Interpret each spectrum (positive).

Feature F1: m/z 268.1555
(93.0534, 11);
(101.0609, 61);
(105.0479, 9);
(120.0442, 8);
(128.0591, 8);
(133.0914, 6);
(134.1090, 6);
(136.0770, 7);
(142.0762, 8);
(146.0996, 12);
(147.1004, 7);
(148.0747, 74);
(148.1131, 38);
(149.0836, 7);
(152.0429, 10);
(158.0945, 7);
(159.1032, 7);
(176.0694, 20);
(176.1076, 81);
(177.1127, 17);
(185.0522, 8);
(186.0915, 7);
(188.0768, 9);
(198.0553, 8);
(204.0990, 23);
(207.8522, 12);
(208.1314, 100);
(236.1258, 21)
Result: Tentative composition C14H22NO4+. (p = 0.55). Observed at 3.0 min.

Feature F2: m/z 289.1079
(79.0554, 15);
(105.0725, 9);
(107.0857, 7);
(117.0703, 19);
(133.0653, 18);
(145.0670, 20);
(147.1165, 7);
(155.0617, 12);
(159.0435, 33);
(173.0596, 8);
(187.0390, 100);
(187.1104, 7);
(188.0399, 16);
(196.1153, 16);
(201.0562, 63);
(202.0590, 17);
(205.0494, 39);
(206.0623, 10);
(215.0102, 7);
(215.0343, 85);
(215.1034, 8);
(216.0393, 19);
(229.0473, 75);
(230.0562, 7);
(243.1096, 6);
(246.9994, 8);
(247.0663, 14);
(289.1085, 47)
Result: Likely formula C16H16O5 ([M+H]+, ion C16H17O5+). (p = 0.78). Observed at 3.0 min.

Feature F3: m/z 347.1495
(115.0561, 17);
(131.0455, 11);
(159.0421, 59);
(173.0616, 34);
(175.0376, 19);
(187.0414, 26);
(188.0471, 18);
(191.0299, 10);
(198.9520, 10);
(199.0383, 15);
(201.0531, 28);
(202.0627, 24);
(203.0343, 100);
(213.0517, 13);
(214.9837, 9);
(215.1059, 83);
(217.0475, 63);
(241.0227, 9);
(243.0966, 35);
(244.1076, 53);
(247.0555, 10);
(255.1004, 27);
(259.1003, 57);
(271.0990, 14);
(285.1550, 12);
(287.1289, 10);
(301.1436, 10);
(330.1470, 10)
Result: Neutral losses: C5H8O4 to 215.1059. Fragments: 217.0475 C12H9O4+, 215.1059 C14H15O2+, 203.0343 C11H7O4+. Tentative composition C19H23O6+. (p = 0.55). Observed at 3.1 min.

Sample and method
Mass spectrometer: Maxis II HD Bruker q-TOF
Material: 2-(4-hydroxyphenyl)acetic acid
Run type: standard
Dataset: NIH NGC Natural Products 2406 Standards analyzed by untargeted LC-MS/MS in positive ionization mode - part 1
Tags: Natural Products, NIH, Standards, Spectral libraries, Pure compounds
